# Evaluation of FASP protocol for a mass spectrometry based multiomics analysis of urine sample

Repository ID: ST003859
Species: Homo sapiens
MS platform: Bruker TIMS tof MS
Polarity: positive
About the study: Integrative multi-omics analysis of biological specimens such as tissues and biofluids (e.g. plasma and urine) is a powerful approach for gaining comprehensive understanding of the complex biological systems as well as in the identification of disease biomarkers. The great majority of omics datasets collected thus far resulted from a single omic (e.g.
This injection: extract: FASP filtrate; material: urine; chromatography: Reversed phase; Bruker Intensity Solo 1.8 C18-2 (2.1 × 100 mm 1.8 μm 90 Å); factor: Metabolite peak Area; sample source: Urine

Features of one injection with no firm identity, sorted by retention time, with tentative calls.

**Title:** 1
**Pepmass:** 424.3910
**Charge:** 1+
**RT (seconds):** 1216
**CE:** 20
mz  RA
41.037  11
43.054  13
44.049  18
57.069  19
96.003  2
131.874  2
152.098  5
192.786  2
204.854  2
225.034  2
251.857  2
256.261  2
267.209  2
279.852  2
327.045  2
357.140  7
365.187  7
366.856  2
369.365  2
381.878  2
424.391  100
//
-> By mass alone: 57.069 C4H9+, 44.049 C2H6N+, 43.054 C3H7+, 41.037 C3H5+. Ranked ion formulas (unconfirmed): C30H50N+, score 0.26. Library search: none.

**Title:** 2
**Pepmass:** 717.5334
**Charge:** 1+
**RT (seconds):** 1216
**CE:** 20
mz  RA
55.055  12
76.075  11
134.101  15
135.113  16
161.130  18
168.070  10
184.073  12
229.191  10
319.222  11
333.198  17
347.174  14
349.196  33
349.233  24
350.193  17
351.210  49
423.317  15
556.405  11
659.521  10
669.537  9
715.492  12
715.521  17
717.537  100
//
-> Losses from the precursor: CH4S to 669.537. By mass alone: 76.075 C3H10NO+, 55.055 C4H7+. No formula scored well. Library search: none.

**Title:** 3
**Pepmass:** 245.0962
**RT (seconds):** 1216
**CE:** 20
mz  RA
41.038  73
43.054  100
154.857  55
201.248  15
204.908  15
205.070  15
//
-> By mass alone: 43.054 C3H7+, 41.038 C3H5+. No formula scored well. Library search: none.

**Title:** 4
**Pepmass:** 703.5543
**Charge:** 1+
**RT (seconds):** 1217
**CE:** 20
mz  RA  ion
333.199  4
335.214  100  C18H32NaO4+
336.218  15
701.538  19
703.553  95  C45H76NaO4+ (precursor)
//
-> Tentatively the lipid CE 18:2;O2 (C45H76O4, [M+Na]+). (p = 0.51)

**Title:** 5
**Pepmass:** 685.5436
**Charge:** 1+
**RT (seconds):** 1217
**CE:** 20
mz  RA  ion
67.053  2
317.204  73  C18H30NaO3+
318.206  12
319.219  3  C18H32NaO3+
685.543  100  C45H74NaO3+ (precursor)
//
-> Likely formula C45H74O3 ([M+Na]+, ion C45H74NaO3+). Class: Steroids and steroid derivatives. (p = 0.79)

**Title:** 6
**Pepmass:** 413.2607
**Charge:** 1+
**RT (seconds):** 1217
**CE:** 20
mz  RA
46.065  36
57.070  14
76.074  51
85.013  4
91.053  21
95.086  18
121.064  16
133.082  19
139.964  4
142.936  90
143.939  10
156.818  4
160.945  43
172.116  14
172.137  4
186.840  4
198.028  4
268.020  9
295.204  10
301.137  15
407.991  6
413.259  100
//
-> By mass alone: 95.086 C7H11+, 76.074 C3H10NO+, 57.070 C4H9+, 46.065 C2H8N+. No formula scored well. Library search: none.

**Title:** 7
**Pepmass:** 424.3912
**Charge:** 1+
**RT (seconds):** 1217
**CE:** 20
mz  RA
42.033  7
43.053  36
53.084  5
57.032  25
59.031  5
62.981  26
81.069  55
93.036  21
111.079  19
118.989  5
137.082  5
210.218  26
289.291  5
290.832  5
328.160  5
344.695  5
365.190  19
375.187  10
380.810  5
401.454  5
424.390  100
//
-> By mass alone: 57.032 C3H5O+, 43.053 C3H7+, 42.033 C2H4N+. No formula scored well. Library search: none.

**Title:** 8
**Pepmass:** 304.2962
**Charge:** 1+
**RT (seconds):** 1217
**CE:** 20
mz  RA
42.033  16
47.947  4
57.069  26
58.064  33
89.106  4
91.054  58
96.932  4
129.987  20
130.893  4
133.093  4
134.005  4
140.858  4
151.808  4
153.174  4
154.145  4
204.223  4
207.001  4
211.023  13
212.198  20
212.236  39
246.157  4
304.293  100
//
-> Ranked ion formulas (unconfirmed): C21H38N+, score 0.52. Under C21H38N+: peaks explained: 212.236 C14H30N+, 91.054 C7H7+, 58.064 C3H8N+, 57.069 C4H9+, 42.033 C2H4N+. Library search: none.

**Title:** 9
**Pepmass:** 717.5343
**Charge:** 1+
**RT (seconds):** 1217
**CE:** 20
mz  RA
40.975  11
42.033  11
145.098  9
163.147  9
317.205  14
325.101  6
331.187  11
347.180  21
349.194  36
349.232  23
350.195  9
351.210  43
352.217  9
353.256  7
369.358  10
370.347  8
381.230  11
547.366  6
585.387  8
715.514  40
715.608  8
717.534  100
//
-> By mass alone: 42.033 C2H4N+. Ranked ion formulas (unconfirmed): C42H73N2O7+, score 0.28. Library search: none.

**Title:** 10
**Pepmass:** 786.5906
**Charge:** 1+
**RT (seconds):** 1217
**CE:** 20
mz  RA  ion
143.115  5
146.980  3
166.061  5  C5H13NO3P+
184.070  100  C5H15NO4P+
185.072  5
188.080  4
195.097  3
319.214  6
405.268  4
419.203  5
447.274  4
615.425  3
699.982  3
717.514  5
784.568  16
784.668  4
786.590  20  C44H85NO8P+ (precursor)
//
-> Ion formula probably C44H85NO8P+. A better scan would help confirm this. (p = 0.74)

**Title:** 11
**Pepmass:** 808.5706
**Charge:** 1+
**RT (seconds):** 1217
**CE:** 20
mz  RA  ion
55.053  15  C4H7+
57.069  12  C4H9+
60.050  9
67.054  11  C5H7+
71.072  15
133.101  11  C10H13+
146.980  33  C2H5NaO4P+
184.073  22
211.131  9
233.110  9
256.189  15
601.507  9
603.530  10
623.491  20
624.495  25
625.505  19
626.513  12
749.493  11
751.513  9  C41H77NaO8P+ loss of C3H7N
806.556  100
807.019  15
808.570  40  C44H84NNaO8P+ (precursor)
//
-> Ion formula probably C44H84NNaO8P+. This ion alone may not settle the call. (p = 0.67)

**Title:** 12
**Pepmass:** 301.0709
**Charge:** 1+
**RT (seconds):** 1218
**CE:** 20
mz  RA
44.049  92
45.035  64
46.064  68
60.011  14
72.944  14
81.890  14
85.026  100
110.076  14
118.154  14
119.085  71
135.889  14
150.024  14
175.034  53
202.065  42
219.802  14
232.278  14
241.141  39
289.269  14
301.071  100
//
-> By mass alone: 46.064 C2H8N+, 45.035 C2H5O+, 44.049 C2H6N+. No formula scored well. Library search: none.

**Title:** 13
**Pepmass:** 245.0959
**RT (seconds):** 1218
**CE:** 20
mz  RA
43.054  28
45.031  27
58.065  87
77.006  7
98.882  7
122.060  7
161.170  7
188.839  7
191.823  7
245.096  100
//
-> By mass alone: 58.065 C3H8N+, 45.031 C2H5O+, 43.054 C3H7+. Ranked ion formulas (unconfirmed): C10H17N2O3S+, score 0.21. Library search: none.

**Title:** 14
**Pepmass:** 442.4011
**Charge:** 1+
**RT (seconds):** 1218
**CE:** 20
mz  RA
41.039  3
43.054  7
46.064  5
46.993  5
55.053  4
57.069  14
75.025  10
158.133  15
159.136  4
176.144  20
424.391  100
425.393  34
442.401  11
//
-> Losses from the precursor: H2O to 424.391. By mass alone: 57.069 C4H9+, 46.064 C2H8N+, 43.054 C3H7+. No formula scored well. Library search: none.

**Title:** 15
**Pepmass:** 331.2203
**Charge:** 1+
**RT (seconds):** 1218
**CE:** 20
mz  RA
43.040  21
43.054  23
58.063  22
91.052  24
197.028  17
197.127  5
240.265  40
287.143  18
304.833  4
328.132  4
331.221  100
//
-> By mass alone: 58.063 C3H8N+, 43.054 C3H7+. No formula scored well. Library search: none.

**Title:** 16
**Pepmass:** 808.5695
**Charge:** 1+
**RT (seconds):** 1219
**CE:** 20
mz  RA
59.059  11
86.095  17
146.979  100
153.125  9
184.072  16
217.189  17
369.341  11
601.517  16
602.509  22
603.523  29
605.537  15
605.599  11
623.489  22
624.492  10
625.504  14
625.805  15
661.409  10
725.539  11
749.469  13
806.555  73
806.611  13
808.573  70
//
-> Ion formula probably C44H84NNaO8P+. This ion alone may not settle the call.

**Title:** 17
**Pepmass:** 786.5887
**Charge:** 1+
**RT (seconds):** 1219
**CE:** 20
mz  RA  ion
60.044  8  C2H6NO+
86.094  8  C5H12N+
124.997  4
137.135  6
166.061  3
184.071  100  C5H15NO4P+
185.075  9
282.048  5
309.082  4
399.193  5
417.223  3
418.270  5
502.416  4
515.325  4
580.526  4
600.492  3
719.546  3
721.559  5
784.507  4
784.571  27
786.587  18
//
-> Ion formula probably C44H85NO8P+. A better scan would help confirm this. (p = 0.74)

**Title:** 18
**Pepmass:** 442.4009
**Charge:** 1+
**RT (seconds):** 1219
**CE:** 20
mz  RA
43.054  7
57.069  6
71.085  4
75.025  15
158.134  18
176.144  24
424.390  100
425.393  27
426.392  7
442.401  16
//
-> Losses from the precursor: H2O to 424.390. Ranked ion formulas (unconfirmed): C30H52NO+, score 0.91. Top candidate: [M+H]+ of C30H51NO. Under C30H52NO+: fragment formulas: 424.390 C30H50N+, 176.144 C12H18N+, 57.069 C4H9+, 43.054 C3H7+. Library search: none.

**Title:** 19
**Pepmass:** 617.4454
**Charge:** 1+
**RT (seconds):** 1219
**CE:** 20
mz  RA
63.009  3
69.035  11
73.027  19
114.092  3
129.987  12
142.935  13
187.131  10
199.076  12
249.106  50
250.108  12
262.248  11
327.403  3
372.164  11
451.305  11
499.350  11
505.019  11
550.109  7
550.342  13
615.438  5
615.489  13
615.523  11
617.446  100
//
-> By mass alone: 114.092 C6H12NO+, 73.027 C3H5O2+. No formula scored well. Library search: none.

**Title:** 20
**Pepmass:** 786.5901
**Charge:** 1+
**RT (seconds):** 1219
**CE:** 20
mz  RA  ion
60.079  4  C3H10N+
107.964  4
124.999  11  C2H6O4P+
146.980  5
151.110  6  C10H15O+
184.072  100  C5H15NO4P+
184.092  5
185.076  5
244.159  6
287.178  4
352.212  4
524.360  4
531.364  4
532.580  3
717.561  4
718.462  4
721.538  5
721.570  4  C40H82O8P+ loss of C4H3N
767.633  4
784.568  30
784.596  11
786.590  16  C44H85NO8P+ (precursor)
//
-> Ion formula probably C44H85NO8P+. Class: Glycerophospholipids. (p = 0.75)

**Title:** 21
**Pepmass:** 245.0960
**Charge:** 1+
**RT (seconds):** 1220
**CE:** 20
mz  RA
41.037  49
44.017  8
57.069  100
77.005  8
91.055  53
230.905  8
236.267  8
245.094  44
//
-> By mass alone: 57.069 C4H9+, 41.037 C3H5+. Ranked ion formulas (unconfirmed): C15H17OS+, score 0.49; C18H13O+, score 0.36. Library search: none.

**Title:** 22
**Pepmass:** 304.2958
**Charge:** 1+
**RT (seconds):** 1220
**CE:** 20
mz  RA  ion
41.038  23  C3H5+
44.049  20  C2H6N+
58.066  24  C3H8N+
59.070  4
68.938  4
71.095  4
91.053  30  C7H7+
98.995  4
108.966  4
131.071  23
135.002  29
158.939  4
212.235  34  C14H30N+ loss of C7H8
213.237  16
247.216  18
264.081  10
278.083  4
289.264  4
304.297  100  C21H38N+ (precursor)
//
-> Likely Benzododecinium, CCCCCCCCCCCC[N+](C)(C)Cc1ccccc1 or a close isomer (C21H38N, [M]+). Class: Benzene and substituted derivatives. (p = 0.84).
Candidates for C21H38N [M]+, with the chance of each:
  Benzododecinium, CCCCCCCCCCCC[N+](C)(C)Cc1ccccc1 0.84
  something else 0.16
